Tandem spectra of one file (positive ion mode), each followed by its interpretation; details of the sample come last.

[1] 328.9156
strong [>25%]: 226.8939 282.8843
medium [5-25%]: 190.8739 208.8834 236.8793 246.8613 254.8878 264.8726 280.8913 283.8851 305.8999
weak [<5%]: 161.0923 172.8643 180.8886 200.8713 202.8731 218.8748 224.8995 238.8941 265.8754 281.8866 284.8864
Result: Reads as inorganic or metal-containing ion. Observed at 14.9 min.

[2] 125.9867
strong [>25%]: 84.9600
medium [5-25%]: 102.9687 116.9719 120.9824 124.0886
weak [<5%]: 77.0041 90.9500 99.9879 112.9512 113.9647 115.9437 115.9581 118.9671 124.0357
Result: Probably not a sample metabolite as such: calcium adduct ion, CaC3H4NO2+. Observed at 15.0 min.

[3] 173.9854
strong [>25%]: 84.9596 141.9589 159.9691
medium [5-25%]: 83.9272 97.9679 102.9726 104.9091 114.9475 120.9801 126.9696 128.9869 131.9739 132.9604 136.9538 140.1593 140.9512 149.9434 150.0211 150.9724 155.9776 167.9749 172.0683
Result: Reads as inorganic or metal-containing ion. A better scan would help confirm this. Observed at 15.0 min.

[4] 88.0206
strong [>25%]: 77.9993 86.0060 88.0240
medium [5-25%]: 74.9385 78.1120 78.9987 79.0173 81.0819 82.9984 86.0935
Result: Ion formula probably C3H6NS+. A better scan would help confirm this. Observed at 15.0 min.

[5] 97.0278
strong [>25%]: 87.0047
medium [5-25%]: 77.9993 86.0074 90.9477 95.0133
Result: Ion formula probably C5H5O2+. A better scan would help confirm this. Much of the strong signal is not assigned to this ion. Observed at 15.0 min.

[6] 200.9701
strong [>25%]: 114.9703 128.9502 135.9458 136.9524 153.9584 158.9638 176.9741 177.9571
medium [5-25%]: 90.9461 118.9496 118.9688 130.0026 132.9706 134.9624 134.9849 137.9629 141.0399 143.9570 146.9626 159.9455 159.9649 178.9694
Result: Reads as inorganic or metal-containing ion. A better scan would help confirm this. Observed at 15.0 min.

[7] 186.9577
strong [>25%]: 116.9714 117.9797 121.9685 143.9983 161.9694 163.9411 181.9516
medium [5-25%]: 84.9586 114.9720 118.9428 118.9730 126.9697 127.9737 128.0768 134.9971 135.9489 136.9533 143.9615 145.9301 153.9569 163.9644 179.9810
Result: Reads as inorganic or metal-containing ion. Observed at 15.0 min.

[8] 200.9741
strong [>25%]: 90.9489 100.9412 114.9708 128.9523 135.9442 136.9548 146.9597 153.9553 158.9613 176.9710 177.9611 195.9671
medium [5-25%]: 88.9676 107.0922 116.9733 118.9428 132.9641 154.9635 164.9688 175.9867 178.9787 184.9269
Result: Reads as inorganic or metal-containing ion. Observed at 15.0 min.

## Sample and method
Species: Mus musculus
Instrument: maXis
Treatment: high-fat diet
Antibiotics: ampicillin, vancomycin, neomycin, metronidazole
Time: 11 months
Strain: C57Bl/6
Extract: ethanol-water (9:1)
Genotype: Cd8a knockout
Health: NASH, obesity, HCC,CD8KO, ABX
Method: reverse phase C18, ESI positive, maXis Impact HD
Material: feces
Data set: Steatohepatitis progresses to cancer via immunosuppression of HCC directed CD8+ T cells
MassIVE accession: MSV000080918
